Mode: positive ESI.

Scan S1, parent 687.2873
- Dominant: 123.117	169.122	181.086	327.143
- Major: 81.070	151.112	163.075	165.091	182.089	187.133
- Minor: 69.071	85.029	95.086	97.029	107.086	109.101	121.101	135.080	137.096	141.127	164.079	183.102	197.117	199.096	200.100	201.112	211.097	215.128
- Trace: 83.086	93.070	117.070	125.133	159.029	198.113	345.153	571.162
Tentative composition C28H48NO18+. The selected precursor is its M+1 isotope peak. Eluted at 5.0 min.

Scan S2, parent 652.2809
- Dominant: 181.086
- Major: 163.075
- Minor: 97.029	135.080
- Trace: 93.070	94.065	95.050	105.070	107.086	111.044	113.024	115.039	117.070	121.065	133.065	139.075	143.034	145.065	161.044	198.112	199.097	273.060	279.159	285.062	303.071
Tentative composition C28H46NO16+. Eluted at 5.0 min.
Fragment ions: 97.029: C5H5O2+; 135.080: C9H11O+; 163.075: C10H11O2+; 181.086: C10H13O3+

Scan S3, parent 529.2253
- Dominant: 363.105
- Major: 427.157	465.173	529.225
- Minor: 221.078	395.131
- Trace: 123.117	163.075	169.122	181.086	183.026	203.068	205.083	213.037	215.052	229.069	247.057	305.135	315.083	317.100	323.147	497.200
Composition C23H38NaO12+; not identified further. Another ion of the same compound would help confirm this. Eluted at 5.0 min.

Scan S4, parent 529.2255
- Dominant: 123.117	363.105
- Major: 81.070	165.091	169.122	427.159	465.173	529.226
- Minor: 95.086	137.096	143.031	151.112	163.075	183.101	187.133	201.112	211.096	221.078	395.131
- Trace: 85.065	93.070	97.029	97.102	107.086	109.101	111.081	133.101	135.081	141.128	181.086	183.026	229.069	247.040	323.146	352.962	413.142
Ion C23H38NaO12+, likely [M+Na]+ of C23H38O12; structure open. Another ion of the same compound would help confirm this. Eluted at 5.0 min.
Fragment ions: 81.070: C6H9+; 95.086: C7H11+; 97.029: C5H5O2+; 123.117: C9H15+; 137.096: C9H13O+; 143.031: C4H8NaO4+; 151.112: C10H15O+; 165.091: C10H13O2+; 169.122: C10H17O2+; 183.101: C10H15O3+; 187.133: C10H19O3+; 413.142: C17H26NaO10+; 427.159: C18H28NaO10+; 529.226: C23H38NaO12+ precursor

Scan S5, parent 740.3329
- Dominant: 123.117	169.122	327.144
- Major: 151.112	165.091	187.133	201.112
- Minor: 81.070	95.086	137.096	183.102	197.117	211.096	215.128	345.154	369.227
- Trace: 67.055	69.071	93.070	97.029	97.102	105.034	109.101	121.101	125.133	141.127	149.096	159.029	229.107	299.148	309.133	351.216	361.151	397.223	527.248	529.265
Ion C32H54NO18+, likely [M+NH4]+ of C32H50O18; structure open. Eluted at 5.0 min.
Fragment ions: 81.070: C6H9+; 95.086: C7H11+; 97.029: C5H5O2+; 109.101: C8H13+; 123.117: C9H15+; 137.096: C9H13O+; 151.112: C10H15O+; 165.091: C10H13O2+; 169.122: C10H17O2+; 183.102: C10H15O3+; 187.133: C10H19O3+; 197.117: C11H17O3+; 201.112: C10H17O4+; 211.096: C11H15O4+; 215.128: C11H19O4+; 345.154: C26H19N+•; 369.227: C20H33O6+

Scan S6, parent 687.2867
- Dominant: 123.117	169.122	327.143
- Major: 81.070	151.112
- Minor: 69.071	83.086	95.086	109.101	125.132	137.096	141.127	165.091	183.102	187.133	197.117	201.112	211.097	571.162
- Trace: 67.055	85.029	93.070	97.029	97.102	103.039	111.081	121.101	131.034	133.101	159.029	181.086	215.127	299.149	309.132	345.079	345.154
Fragments with one fitting formula: 125.132 C9H17+, 123.117 C9H15+, 109.101 C8H13+, 95.086 C7H11+, 83.086 C6H11+, 81.070 C6H9+, 69.071 C5H9+. Formula: undetermined. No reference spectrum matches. Eluted at 5.0 min.

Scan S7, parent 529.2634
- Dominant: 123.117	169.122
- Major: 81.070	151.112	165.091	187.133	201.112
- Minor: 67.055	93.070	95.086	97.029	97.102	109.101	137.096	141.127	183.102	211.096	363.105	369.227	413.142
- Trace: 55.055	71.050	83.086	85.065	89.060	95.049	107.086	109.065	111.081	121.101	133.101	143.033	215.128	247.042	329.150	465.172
Ion C26H41O11+, likely [M+H]+ of C26H40O11; structure open. Eluted at 5.0 min.
Fragment ions: 67.055: C5H7+; 81.070: C6H9+; 93.070: C7H9+; 95.086: C7H11+; 97.029: C5H5O2+; 97.102: C7H13+; 109.101: C8H13+; 123.117: C9H15+; 137.096: C9H13O+; 141.127: C9H17O+; 151.112: C10H15O+; 165.091: C10H13O2+; 169.122: C10H17O2+; 183.102: C10H15O3+; 187.133: C10H19O3+; 201.112: C10H17O4+; 369.227: C20H33O6+

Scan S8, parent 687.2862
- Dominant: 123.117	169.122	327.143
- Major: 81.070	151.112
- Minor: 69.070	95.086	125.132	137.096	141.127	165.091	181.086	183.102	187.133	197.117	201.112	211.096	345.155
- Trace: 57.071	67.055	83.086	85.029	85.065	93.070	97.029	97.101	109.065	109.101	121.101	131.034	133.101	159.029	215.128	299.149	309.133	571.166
Fragments with one fitting formula: 125.132 C9H17+, 123.117 C9H15+, 95.086 C7H11+, 81.070 C6H9+, 69.070 C5H9+. Formula: undetermined. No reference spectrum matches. Eluted at 5.0 min.

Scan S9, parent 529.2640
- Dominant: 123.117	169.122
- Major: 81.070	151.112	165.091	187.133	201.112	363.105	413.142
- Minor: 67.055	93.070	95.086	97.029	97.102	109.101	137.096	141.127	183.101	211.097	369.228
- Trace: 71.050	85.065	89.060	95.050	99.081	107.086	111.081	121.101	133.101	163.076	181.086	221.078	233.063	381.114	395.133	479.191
Ion C26H41O11+, likely [M+H]+ of C26H40O11; structure open. Eluted at 5.0 min.
Fragment ions: 67.055: C5H7+; 81.070: C6H9+; 93.070: C7H9+; 95.086: C7H11+; 97.029: C5H5O2+; 97.102: C7H13+; 109.101: C8H13+; 121.101: C9H13+; 123.117: C9H15+; 137.096: C9H13O+; 141.127: C9H17O+; 151.112: C10H15O+; 163.076: C10H11O2+; 165.091: C10H13O2+; 169.122: C10H17O2+; 183.101: C10H15O3+; 187.133: C10H19O3+; 201.112: C10H17O4+; 211.097: C11H15O4+; 369.228: C20H33O6+

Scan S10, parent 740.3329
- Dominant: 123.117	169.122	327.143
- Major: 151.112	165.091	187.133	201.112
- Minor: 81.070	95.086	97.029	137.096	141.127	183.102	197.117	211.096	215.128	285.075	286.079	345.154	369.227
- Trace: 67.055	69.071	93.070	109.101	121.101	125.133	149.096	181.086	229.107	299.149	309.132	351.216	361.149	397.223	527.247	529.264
Ion C32H54NO18+, likely [M+NH4]+ of C32H50O18; structure open. Eluted at 5.0 min.
Fragment ions: 81.070: C6H9+; 95.086: C7H11+; 97.029: C5H5O2+; 121.101: C9H13+; 123.117: C9H15+; 137.096: C9H13O+; 141.127: C9H17O+; 151.112: C10H15O+; 165.091: C10H13O2+; 169.122: C10H17O2+; 183.102: C10H15O3+; 187.133: C10H19O3+; 197.117: C11H17O3+; 201.112: C10H17O4+; 211.096: C11H15O4+; 215.128: C11H19O4+; 345.154: C26H19N+•; 397.223: C21H33O7+

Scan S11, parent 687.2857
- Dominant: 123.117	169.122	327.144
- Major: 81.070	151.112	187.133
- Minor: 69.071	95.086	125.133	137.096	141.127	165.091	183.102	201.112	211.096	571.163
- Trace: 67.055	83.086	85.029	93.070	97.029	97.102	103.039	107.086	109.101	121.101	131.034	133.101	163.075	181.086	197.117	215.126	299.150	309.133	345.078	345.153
Fragments with one fitting formula: 125.133 C9H17+, 123.117 C9H15+, 95.086 C7H11+, 81.070 C6H9+, 69.071 C5H9+. Formula: undetermined. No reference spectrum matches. Eluted at 5.0 min.

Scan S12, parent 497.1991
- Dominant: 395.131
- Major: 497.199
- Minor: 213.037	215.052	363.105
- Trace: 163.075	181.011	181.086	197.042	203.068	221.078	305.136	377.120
Tentative composition C22H34NaO11+. Eluted at 5.0 min.

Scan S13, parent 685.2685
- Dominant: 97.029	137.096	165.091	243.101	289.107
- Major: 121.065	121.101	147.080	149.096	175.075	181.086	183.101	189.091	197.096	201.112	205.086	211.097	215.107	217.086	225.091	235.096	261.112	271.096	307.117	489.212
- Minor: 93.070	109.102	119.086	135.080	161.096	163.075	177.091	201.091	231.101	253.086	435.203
Tentative composition C32H45O16+. Eluted at 5.1 min.
Fragment ions: 93.070: C7H9+; 97.029: C5H5O2+; 109.102: C8H13+; 119.086: C9H11+; 121.065: C8H9O+; 121.101: C9H13+; 135.080: C9H11O+; 137.096: C9H13O+; 147.080: C10H11O+; 149.096: C10H13O+; 161.096: C11H13O+; 163.075: C10H11O2+; 165.091: C10H13O2+; 175.075: C11H11O2+; 177.091: C11H13O2+; 181.086: C10H13O3+; 183.101: C10H15O3+; 189.091: C12H13O2+; 197.096: C14H13O+; 201.091: C13H13O2+; 201.112: C10H17O4+; 205.086: C12H13O3+; 211.097: C11H15O4+; 215.107: C14H15O2+; 217.086: C13H13O3+; 225.091: C15H13O2+; 261.112: C15H17O4+; 289.107: C16H17O5+; 435.203: C23H31O8+; 489.212: C26H33O9+

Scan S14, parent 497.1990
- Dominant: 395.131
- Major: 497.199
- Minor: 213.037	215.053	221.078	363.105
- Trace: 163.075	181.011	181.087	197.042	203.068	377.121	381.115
Tentative composition C22H34NaO11+. Eluted at 5.1 min.
Fragment ions: 213.037: C7H10NaO6+; 215.053: C7H12NaO6+; 221.078: C10H14NaO4+; 395.131: C17H24NaO9+; 497.199: C22H34NaO11+ precursor

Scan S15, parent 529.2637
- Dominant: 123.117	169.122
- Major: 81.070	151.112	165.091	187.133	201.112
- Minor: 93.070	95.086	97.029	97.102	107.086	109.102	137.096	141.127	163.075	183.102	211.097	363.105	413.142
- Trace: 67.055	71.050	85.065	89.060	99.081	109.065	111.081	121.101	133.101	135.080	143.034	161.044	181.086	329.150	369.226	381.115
Ion C26H41O11+, likely [M+H]+ of C26H40O11; structure open. Eluted at 5.1 min.
Fragment ions: 67.055: C5H7+; 81.070: C6H9+; 93.070: C7H9+; 95.086: C7H11+; 97.029: C5H5O2+; 97.102: C7H13+; 107.086: C8H11+; 109.102: C8H13+; 123.117: C9H15+; 133.101: C10H13+; 137.096: C9H13O+; 141.127: C9H17O+; 151.112: C10H15O+; 163.075: C10H11O2+; 165.091: C10H13O2+; 169.122: C10H17O2+; 183.102: C10H15O3+; 187.133: C10H19O3+; 201.112: C10H17O4+; 211.097: C11H15O4+

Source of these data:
Species: Valeriana officinalis
Acquired on: Orbitrap Fusion
Material: leaf
Setting: botanical garden, adult live plants
Dataset: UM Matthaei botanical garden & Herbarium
Keywords: Plant peptides
